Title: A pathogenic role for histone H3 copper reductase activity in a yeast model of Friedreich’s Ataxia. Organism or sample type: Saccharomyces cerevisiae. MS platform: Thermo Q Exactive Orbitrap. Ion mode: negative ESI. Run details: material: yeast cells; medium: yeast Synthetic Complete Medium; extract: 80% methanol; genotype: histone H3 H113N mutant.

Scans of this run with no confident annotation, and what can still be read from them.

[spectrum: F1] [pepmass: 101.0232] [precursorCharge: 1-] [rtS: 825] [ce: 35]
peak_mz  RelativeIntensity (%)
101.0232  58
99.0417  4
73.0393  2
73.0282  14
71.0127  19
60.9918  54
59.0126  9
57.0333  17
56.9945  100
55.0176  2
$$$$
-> Mass differences fit CO to 73.0282, CH2O to 71.0127, CO2 to 57.0333.

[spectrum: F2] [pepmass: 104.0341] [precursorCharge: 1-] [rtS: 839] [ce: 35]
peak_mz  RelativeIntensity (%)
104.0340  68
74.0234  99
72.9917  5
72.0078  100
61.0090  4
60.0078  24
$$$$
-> Mass differences fit CH2O to 74.0234, CH4O to 72.0078.

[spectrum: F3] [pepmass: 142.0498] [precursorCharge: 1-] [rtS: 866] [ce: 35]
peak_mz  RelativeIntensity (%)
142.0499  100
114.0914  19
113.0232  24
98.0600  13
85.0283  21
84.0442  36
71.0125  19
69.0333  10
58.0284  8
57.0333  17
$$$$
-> Mass differences fit CO2 to 98.0600.

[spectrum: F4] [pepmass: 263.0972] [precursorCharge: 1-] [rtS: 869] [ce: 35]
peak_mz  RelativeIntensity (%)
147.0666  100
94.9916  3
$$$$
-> Formula candidates: C11H19O5S-, score 0.12.

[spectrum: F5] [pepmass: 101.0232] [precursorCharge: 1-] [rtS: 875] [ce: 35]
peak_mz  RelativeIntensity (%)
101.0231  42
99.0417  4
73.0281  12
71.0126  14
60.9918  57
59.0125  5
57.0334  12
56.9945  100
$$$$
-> Mass differences fit CO to 73.0281, CH2O to 71.0126, CO2 to 57.0334.

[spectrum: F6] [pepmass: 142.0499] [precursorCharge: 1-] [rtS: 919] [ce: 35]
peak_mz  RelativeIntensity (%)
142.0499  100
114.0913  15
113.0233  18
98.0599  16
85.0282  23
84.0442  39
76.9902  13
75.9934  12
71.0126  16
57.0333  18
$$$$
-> Mass differences fit CO2 to 98.0599.

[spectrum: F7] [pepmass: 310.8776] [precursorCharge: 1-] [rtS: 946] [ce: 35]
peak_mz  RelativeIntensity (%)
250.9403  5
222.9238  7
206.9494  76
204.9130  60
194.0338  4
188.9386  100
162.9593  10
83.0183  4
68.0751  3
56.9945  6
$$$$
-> Reads as inorganic or metal-containing ion. Estimated probability 0.80.

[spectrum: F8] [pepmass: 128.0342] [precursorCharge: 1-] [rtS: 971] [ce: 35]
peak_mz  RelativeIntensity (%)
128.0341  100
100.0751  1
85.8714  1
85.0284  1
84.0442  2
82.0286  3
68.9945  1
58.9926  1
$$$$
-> Mass differences fit HNCO to 85.0284, CO2 to 84.0442, CH2O2 to 82.0286.

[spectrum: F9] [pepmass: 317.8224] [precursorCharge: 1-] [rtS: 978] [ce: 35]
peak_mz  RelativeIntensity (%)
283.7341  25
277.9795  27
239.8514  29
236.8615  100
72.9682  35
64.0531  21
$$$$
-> Reads as inorganic or metal-containing ion. Estimated probability 0.65.

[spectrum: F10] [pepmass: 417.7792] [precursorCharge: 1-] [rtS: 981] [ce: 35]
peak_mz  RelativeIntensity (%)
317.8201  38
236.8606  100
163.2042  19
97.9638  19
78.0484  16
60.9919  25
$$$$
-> Reads as inorganic or metal-containing ion. Estimated probability 0.65.

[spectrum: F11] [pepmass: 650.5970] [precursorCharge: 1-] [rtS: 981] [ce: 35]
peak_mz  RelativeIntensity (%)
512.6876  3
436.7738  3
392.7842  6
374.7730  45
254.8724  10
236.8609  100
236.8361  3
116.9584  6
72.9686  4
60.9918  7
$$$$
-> Reads as inorganic or metal-containing ion. Estimated probability 0.80.

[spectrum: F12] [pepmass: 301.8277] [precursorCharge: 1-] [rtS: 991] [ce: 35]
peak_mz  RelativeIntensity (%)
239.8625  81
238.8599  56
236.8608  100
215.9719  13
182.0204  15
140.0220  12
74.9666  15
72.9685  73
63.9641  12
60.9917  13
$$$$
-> Reads as inorganic or metal-containing ion. Estimated probability 0.80.

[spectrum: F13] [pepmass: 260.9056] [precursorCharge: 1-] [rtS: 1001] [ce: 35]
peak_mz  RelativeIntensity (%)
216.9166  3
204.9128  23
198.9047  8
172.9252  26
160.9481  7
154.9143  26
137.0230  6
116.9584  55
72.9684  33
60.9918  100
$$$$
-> Reads as inorganic or metal-containing ion. Estimated probability 0.80.

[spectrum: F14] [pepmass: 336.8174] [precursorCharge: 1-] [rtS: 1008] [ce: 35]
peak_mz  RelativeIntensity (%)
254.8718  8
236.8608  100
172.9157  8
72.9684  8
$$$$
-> Reads as inorganic or metal-containing ion. Estimated probability 0.80.

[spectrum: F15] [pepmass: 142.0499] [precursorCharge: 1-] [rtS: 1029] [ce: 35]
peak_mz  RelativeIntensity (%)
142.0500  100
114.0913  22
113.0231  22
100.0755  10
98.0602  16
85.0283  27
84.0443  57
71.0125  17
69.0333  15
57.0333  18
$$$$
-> Mass differences fit CO2 to 98.0602.
